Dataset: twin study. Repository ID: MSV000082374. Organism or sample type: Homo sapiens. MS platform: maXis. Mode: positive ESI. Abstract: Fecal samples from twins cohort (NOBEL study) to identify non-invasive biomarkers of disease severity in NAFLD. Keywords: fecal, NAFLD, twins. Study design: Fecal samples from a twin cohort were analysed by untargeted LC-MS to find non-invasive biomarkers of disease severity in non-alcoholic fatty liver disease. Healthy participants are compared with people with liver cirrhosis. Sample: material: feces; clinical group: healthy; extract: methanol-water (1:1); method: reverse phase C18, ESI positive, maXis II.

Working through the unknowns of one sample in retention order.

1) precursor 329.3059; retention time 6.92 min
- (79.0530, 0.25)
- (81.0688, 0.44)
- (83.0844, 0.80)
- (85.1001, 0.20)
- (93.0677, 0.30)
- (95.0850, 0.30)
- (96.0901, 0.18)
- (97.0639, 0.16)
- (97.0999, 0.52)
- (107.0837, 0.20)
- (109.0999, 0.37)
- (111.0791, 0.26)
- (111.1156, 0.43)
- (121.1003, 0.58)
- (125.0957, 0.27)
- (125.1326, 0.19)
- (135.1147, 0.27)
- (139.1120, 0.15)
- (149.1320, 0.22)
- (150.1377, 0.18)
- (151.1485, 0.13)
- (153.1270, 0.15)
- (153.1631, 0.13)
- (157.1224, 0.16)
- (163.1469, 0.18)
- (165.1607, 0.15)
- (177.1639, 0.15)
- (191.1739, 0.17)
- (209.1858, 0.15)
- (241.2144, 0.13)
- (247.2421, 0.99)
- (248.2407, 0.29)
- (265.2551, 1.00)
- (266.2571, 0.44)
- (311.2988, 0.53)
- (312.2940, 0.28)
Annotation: Ion C20H41O3+, likely [M+H]+ of C20H40O3; structure open. Likely class: Fatty Acyls. Confidence 0.97.
Structure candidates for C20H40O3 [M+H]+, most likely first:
  0.06 ethyl 12-hydroxyoctadecanoate, CCCCCCC(O)CCCCCCCCCCC(=O)OCC
  0.06 ethyl 10-hydroxyoctadecanoate, CCCCCCCCC(O)CCCCCCCCC(=O)OCC
  0.04 ethyl 9-hydroxyoctadecanoate, CCCCCCCCCC(O)CCCCCCCC(=O)OCC
  0.03 ethyl 7-hydroxyoctadecanoate, CCCCCCCCCCCC(O)CCCCCC(=O)OCC
  0.81 none of these
Peak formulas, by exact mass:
  79.0530 C6H7+
  81.0688 C6H9+
  83.0844 C6H11+
  85.1001 C6H13+
  95.0850 C7H11+
  97.0639 C6H9O+
  97.0999 C7H13+
  109.0999 C8H13+
  111.0791 C7H11O+
  111.1156 C8H15+
  121.1003 C9H13+
  125.0957 C8H13O+
  125.1326 C9H17+
  149.1320 C11H17+
  153.1270 C10H17O+
  153.1631 C11H21+
  157.1224 C9H17O2+
  163.1469 C12H19+
  241.2144 C15H29O2+ loss of C5H12O
  247.2421 C18H31+ loss of C2H10O3

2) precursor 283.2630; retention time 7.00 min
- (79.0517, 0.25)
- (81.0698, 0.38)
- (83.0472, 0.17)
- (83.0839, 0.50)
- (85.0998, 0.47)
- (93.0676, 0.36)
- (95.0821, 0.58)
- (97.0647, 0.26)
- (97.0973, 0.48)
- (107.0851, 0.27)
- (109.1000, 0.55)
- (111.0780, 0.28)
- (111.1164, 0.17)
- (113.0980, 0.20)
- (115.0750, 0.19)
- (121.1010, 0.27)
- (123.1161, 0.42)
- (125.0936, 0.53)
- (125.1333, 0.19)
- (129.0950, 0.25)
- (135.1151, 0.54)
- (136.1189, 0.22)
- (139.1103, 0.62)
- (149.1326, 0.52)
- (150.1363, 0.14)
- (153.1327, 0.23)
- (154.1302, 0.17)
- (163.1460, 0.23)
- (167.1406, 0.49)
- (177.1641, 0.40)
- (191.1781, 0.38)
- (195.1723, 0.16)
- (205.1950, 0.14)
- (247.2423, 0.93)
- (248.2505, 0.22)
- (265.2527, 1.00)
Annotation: Ion formula C18H35O2+; adduct and structure open.

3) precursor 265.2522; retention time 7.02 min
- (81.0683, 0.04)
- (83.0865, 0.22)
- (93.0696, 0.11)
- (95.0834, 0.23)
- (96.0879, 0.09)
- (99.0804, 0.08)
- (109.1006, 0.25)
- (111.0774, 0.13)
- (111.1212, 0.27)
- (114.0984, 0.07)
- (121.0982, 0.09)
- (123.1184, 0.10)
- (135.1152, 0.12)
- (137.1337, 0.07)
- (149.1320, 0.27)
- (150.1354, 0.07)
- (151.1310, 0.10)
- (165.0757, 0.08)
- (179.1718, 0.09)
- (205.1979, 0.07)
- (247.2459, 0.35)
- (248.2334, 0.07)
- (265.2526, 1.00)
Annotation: Ion formula C18H33O+; adduct and structure open.

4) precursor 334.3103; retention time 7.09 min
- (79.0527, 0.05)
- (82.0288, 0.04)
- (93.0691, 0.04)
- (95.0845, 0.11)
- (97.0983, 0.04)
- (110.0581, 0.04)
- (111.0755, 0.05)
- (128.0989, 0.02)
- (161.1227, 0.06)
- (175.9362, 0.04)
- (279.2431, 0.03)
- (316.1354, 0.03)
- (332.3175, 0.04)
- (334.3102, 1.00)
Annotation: Tentative composition C22H40NO+.

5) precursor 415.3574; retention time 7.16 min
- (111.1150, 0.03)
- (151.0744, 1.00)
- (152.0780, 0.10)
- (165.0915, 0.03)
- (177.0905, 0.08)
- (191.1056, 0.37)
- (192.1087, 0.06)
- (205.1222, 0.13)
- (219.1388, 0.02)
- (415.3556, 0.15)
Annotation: Ion C28H47O2+, likely [M+H]+ of C28H46O2; structure open. Likely class: Prenol lipids. Confidence 0.70.
Structure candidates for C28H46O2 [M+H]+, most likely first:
  0.28 CC(C)=CCCC(C)CCCC(C)CCCC1(C)CCc2cc(O)c(C)c(C)c2O1
  0.13 CC(C)=CCCC(C)CCCC(C)CCCC1(C)CCc2c(C)c(O)cc(C)c2O1
  0.59 none of these
Peak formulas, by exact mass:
  151.0744 C9H11O2+
  177.0905 C11H13O2+
  191.1056 C12H15O2+
  205.1222 C13H17O2+
  415.3556 C28H47O2+ precursor

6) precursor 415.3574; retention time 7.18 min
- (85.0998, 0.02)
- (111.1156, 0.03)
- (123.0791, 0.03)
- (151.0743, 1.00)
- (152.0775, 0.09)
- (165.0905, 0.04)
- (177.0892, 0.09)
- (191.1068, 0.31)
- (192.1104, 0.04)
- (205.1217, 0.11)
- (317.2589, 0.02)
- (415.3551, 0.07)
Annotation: Ion C28H47O2+, likely [M+H]+ of C28H46O2; structure open. Likely class: Prenol lipids. Confidence 0.70.
Structure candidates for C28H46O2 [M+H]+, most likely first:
  0.28 CC(C)=CCCC(C)CCCC(C)CCCC1(C)CCc2cc(O)c(C)c(C)c2O1
  0.13 CC(C)=CCCC(C)CCCC(C)CCCC1(C)CCc2c(C)c(O)cc(C)c2O1
  0.59 none of these
Peak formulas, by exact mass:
  151.0743 C9H11O2+
  177.0892 C11H13O2+
  205.1217 C13H17O2+
  415.3551 C28H47O2+ precursor

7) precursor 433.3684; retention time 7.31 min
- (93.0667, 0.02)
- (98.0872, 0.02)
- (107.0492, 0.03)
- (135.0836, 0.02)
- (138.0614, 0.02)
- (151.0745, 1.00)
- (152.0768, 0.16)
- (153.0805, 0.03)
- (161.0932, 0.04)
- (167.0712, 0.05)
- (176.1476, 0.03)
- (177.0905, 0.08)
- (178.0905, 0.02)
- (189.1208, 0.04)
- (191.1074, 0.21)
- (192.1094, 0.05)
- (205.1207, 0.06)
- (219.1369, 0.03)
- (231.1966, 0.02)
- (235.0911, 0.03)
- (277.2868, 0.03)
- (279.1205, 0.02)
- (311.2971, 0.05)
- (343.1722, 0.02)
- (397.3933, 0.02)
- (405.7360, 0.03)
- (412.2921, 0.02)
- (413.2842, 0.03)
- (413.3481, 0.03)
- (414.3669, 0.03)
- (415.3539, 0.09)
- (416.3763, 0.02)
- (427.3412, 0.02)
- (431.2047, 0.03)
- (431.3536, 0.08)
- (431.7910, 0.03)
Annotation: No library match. Formula candidates: C28H49O3+ (score 0.85, explains 43%). The first would be C28H48O3 as [M+H]+. If C28H49O3+: assigned ions: 415.3539 C28H47O2+, 205.1207 C13H17O2+, 177.0905 C11H13O2+, 151.0745 C9H11O2+.

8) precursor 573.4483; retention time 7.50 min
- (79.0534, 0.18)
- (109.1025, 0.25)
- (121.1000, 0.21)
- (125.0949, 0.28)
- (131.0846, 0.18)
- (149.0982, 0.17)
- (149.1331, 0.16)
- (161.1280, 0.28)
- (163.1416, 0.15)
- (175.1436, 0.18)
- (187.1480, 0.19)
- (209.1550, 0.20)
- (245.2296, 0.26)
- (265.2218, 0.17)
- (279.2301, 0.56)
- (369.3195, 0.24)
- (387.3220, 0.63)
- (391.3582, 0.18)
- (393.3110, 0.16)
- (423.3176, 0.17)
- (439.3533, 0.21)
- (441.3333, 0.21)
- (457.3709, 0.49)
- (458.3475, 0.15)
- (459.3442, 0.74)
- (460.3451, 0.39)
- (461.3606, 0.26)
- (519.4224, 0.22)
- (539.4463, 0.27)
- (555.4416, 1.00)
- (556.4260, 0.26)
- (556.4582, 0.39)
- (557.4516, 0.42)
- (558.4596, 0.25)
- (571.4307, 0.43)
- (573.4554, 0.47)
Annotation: Ion formula C36H61O5+; adduct and structure open. A better scan would help confirm this.

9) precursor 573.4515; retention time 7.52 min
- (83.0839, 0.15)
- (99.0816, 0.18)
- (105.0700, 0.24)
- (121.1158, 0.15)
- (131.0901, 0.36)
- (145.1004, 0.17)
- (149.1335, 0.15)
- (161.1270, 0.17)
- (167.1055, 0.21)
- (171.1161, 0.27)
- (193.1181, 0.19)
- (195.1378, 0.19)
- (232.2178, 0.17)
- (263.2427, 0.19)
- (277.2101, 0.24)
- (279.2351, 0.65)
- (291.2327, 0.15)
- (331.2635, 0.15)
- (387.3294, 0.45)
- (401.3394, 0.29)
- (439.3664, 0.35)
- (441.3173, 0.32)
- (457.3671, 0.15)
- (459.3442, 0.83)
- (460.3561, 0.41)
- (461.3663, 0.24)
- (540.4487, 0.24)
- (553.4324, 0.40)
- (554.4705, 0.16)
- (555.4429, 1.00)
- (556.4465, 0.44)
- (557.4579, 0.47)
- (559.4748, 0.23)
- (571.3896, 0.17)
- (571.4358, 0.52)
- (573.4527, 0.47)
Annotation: Tentative composition C36H61O5+.

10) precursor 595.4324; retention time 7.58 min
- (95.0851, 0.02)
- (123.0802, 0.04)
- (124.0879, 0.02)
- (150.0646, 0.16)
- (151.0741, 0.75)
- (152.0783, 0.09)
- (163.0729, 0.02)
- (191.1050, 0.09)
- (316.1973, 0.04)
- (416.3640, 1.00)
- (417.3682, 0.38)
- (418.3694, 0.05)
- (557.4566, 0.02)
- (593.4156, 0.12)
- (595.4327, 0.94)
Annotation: Tentative composition C36H60NaO5+. Another ion of the same compound would help confirm this. Confidence 0.55.
Peak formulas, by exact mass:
  151.0741 C9H11O2+
  191.1050 C12H15O2+
  416.3640 C28H48O2+•
  595.4327 C36H60NaO5+ precursor

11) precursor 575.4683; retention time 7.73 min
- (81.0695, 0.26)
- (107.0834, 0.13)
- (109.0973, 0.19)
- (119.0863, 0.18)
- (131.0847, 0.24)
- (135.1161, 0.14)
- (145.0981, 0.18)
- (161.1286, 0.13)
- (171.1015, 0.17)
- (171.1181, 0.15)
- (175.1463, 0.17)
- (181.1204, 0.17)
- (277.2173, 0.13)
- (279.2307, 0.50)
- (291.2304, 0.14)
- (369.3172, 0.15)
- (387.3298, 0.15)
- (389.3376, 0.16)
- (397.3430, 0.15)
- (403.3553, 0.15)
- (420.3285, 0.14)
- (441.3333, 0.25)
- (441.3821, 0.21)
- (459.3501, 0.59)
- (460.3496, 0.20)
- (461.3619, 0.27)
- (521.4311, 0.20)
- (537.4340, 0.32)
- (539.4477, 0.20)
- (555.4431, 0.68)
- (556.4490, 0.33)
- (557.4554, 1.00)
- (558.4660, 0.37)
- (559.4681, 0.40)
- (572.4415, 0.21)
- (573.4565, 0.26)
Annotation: Tentative composition C36H63O5+.

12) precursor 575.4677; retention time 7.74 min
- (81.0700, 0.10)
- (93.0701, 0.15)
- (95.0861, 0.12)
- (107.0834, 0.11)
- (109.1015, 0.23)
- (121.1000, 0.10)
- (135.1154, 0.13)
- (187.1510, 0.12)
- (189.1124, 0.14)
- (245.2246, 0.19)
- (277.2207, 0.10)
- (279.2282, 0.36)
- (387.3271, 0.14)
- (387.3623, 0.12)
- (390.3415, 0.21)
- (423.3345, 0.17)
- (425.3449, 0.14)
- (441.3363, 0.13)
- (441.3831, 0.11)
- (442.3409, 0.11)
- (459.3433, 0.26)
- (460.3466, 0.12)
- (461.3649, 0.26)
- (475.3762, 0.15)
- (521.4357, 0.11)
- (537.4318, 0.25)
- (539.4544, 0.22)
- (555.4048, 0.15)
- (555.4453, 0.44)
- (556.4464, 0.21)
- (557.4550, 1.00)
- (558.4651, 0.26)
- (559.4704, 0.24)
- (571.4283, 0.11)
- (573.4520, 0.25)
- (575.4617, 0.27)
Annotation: Tentative composition C36H63O5+.

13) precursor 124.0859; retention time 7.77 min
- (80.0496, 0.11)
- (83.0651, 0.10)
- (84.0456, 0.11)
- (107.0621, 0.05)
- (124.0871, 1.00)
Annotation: Ion formula C6H10N3+; adduct and structure open. A better scan would help confirm this.

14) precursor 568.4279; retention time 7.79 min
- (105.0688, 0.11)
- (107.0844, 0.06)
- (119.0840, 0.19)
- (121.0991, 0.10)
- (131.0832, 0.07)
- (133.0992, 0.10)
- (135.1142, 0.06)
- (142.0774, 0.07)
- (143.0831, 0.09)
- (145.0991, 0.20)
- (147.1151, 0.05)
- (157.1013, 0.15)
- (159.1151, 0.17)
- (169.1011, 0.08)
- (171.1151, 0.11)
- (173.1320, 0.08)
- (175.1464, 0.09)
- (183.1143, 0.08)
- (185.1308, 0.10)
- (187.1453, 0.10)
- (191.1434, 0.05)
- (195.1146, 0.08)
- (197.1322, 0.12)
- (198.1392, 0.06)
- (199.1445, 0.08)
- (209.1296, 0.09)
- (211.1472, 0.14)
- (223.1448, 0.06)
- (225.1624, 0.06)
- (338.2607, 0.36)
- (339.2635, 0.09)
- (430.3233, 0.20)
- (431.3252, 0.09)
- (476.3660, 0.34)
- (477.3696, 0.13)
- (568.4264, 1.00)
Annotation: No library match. No confident formula. Fragments with one fitting formula: 173.1320 C13H17+, 169.1011 C13H13+, 159.1151 C12H15+, 157.1013 C12H13+, 107.0844 C8H11+, 105.0688 C8H9+.

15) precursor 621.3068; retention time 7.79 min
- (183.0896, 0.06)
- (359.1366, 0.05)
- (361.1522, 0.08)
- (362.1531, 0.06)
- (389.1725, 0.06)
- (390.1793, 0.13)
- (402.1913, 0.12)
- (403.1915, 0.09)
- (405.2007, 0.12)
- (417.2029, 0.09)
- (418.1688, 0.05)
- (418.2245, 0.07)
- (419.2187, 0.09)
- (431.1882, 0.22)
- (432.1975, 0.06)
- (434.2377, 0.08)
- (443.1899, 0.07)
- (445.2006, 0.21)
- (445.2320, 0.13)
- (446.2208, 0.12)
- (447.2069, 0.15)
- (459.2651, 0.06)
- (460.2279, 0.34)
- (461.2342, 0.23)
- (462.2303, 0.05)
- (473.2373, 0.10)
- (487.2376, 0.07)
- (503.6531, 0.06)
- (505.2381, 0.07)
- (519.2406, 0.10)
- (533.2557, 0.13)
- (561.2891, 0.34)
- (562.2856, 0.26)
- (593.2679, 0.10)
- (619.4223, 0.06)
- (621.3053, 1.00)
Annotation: Tentative composition C37H41N4O5+. Likely class: Tetrapyrroles and derivatives. Confidence 0.76.
Structure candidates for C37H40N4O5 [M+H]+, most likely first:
  0.39 C=Cc1c(C)c2cc3nc(c4c5[nH]c(cc6nc(cc1[nH]2)C(C)=C6CC)c(C)c5C(=C)C4(O)C(=O)OC)C(CCC(=O)OCC)C3
  0.61 none of these
Peak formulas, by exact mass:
  183.0896 C12H11N2+
  359.1366 C22H19N2O3+
  361.1522 C22H21N2O3+
  362.1531 C26H20NO+
  390.1793 C23H24N3O3+
  402.1913 C25H26N2O3+•
  405.2007 C24H27N3O3+•
  418.2245 C29H28N3+
  431.1882 C30H25NO2+•
  445.2320 C29H33O4+
  446.2208 C30H28N3O+
  459.2651 C34H35O+
  461.2342 C32H31NO2+•
  487.2376 C33H31N2O2+
  505.2381 C35H29N4+
  519.2406 C34H33NO4+•
  533.2557 C35H35NO4+•
  621.3053 C37H41N4O5+ precursor

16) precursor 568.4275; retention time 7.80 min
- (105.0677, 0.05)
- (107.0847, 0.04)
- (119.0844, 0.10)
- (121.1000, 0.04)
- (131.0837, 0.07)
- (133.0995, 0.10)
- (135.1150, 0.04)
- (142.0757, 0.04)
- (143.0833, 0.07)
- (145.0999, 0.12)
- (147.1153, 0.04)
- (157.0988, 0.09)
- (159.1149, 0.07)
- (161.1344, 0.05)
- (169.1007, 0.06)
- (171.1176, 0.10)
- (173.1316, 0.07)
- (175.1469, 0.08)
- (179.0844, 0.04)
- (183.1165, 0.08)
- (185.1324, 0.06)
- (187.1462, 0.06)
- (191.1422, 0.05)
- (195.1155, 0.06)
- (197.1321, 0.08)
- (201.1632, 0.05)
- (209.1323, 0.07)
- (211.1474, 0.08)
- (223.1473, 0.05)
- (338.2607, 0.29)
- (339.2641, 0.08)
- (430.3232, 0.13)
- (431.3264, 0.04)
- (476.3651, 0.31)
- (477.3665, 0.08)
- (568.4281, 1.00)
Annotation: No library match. No confident formula. Fragments with one fitting formula: 173.1316 C13H17+, 169.1007 C13H13+, 147.1153 C11H15+, 145.0999 C11H13+, 121.1000 C9H13+, 119.0844 C9H11+, 107.0847 C8H11+.
